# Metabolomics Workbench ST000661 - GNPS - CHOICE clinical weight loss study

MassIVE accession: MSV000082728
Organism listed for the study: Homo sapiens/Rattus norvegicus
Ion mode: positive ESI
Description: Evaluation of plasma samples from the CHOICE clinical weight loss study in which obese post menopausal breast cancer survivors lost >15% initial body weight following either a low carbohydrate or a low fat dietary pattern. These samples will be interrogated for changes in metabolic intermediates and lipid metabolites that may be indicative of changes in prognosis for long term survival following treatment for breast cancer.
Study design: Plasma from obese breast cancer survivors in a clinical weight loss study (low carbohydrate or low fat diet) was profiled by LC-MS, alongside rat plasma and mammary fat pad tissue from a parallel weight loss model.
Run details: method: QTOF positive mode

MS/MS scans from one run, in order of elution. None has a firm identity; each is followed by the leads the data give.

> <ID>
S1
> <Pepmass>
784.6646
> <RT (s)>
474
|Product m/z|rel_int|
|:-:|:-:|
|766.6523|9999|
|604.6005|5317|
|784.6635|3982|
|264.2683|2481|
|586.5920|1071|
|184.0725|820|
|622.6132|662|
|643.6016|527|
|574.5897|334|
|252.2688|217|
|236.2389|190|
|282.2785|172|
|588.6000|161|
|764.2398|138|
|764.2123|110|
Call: The ion is C46H90NO8+. This scan alone may not settle the call.

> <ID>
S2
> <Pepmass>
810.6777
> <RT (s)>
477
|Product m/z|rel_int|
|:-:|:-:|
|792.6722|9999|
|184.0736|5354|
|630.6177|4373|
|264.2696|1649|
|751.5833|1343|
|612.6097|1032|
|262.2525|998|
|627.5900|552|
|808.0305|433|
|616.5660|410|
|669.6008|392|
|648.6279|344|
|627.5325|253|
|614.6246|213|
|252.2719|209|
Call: Mass differences fit H2O to 792.6722, C6H12O6 to 630.6177.

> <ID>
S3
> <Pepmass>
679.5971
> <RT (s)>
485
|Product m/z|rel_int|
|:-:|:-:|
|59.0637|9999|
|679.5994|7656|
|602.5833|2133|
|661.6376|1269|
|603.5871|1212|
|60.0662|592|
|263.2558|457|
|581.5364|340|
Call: The ion is C41H79N2O5+. Another ion of the same compound would help confirm this.

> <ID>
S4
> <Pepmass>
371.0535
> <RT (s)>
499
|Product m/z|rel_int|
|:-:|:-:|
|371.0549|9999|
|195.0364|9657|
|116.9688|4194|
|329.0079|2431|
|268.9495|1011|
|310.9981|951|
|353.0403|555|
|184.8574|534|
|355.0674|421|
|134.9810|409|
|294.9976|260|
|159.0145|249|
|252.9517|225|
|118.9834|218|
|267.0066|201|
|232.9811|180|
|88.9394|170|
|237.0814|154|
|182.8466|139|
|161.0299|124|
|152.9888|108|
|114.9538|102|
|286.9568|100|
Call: Reads as metal adduct ion. Confidence 0.78.

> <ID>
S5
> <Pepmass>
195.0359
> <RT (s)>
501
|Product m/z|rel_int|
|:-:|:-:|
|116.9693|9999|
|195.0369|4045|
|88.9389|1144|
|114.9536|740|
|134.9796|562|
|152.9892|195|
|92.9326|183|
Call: Reads as inorganic or metal-containing ion. Confidence 0.80.

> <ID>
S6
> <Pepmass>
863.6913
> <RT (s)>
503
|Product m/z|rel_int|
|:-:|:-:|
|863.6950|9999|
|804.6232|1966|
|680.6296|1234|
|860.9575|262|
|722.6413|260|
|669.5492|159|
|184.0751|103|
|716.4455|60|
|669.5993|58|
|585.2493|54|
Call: Likely formula C49H97N2O6P ([M+Na]+, ion C49H97N2NaO6P+). This scan alone may not settle the call. Confidence 0.77.
Fragment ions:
- 184.0751 = C12H10NO+
- 804.6232 = C46H88NNaO6P+ (C3H9N lost)
- 863.6950 = C49H97N2NaO6P+ precursor

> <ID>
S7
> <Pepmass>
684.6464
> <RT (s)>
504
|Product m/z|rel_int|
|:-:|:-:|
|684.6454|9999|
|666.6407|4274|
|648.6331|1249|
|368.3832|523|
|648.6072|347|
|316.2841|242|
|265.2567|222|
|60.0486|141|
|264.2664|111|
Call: Mass differences fit H2O to 666.6407. Tentative formulas, best first: C42H86NO5+ (69% of fragment height). Under C42H86NO5+: peaks explained: 666.6407 C42H84NO4+, 648.6331 C42H82NO3+, 316.2841 C18H38NO3+.

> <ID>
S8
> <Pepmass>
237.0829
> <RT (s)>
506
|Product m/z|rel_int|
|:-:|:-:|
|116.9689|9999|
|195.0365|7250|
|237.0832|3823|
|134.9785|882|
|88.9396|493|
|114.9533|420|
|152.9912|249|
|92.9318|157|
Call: Probably not a sample metabolite as such: calcium adduct ion, CaC8H21O3S+. Confidence 0.93.

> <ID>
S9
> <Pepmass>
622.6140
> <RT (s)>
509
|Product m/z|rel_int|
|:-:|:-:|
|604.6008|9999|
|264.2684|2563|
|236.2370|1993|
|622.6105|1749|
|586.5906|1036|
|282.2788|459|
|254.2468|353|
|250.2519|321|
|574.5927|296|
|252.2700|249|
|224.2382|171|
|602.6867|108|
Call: Tentatively the lipid Cer 40:1;O2 (C40H79NO3, [M+H]+). Confidence 0.52.
Fragment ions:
- 236.2370 = C16H30N+
- 264.2684 = C18H34N+
- 282.2788 = C18H36NO+
- 586.5906 = C40H76NO+ (2 H2O lost)
- 604.6008 = C40H78NO2+ (H2O lost)
- 622.6105 = C40H80NO3+ precursor

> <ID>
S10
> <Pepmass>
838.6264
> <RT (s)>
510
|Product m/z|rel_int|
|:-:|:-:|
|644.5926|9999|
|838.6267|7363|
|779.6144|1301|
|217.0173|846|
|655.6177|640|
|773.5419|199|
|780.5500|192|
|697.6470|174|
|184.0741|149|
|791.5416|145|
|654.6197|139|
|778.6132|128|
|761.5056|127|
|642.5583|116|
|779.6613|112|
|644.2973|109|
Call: Likely the lipid PC 38:1 (C46H90NO8P, [M+Na]+). Another ion of the same compound would help confirm this. Confidence 0.81.
Fragment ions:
- 655.6177 = C41H84O3P+
- 838.6267 = C46H90NNaO8P+ precursor

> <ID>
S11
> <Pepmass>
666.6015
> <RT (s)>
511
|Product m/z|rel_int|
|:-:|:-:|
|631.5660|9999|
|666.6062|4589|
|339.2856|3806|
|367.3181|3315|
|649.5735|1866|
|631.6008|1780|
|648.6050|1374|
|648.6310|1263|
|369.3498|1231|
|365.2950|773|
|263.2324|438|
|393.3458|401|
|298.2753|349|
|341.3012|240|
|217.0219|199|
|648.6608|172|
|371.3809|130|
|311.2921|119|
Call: The ion is C41H80NO5+. This scan alone may not settle the call.

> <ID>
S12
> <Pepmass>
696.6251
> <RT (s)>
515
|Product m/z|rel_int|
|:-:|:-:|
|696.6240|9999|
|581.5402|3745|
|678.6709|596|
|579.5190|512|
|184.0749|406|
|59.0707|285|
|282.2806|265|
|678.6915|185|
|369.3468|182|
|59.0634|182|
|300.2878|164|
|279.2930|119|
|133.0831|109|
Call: The ion is C44H83NNaO3+. Another ion of the same compound would help confirm this.

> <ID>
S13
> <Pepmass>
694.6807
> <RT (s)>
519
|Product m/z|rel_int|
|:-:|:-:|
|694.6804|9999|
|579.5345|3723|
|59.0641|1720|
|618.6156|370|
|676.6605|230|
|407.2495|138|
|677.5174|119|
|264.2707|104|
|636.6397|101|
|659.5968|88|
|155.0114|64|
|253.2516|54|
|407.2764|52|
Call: Reads as inorganic or metal-containing ion. Confidence 0.80.

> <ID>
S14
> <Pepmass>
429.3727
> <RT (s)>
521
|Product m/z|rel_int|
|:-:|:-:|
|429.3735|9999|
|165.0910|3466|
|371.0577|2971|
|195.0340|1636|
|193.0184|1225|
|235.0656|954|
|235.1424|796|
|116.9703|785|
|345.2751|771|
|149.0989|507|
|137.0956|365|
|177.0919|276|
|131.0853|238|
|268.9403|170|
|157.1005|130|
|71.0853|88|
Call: The ion is C29H49O2+. This scan alone may not settle the call.

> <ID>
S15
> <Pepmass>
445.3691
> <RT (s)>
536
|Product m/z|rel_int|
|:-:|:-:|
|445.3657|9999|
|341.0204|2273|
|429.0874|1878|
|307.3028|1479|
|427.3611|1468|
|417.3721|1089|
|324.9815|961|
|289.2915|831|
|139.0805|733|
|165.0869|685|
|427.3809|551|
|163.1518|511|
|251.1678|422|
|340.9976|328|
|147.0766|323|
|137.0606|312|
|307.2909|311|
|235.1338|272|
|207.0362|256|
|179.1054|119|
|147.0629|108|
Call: Reads as siloxane background ion. Confidence 0.95.

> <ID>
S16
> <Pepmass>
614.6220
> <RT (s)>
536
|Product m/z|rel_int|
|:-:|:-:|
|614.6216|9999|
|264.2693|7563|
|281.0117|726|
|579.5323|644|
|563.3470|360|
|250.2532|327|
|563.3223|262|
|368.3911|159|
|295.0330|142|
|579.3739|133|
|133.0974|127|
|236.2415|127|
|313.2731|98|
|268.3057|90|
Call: Ion formula probably C42H80NO+. This scan alone may not settle the call. Confidence 0.71.
Fragment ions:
- 250.2532 = C17H32N+
- 264.2693 = C18H34N+
- 614.6216 = C42H80NO+ precursor

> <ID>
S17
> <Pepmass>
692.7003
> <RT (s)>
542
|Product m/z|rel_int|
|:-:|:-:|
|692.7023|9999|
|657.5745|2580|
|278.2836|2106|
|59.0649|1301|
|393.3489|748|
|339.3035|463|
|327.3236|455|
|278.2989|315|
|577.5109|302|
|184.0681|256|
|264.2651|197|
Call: Reads as inorganic or metal-containing ion. This scan alone may not settle the call. Confidence 0.77.

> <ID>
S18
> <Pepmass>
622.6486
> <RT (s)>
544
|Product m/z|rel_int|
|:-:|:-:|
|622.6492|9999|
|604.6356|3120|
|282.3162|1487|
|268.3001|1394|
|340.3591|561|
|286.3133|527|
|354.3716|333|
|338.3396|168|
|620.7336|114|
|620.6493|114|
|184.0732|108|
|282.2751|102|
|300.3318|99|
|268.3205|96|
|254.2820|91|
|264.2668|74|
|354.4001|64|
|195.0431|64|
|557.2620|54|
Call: The ion is C41H84NO2+. This scan alone may not settle the call.

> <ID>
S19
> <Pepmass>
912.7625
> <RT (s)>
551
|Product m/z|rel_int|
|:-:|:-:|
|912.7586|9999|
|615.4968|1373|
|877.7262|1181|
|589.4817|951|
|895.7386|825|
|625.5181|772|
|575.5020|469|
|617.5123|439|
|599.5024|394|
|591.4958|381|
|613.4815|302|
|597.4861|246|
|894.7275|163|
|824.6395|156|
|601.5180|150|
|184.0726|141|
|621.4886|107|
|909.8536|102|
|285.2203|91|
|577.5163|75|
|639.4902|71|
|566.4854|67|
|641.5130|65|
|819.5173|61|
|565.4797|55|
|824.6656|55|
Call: Mass differences fit NH3 to 895.7386, H2O + NH3 to 877.7262. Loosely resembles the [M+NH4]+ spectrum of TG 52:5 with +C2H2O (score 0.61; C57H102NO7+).
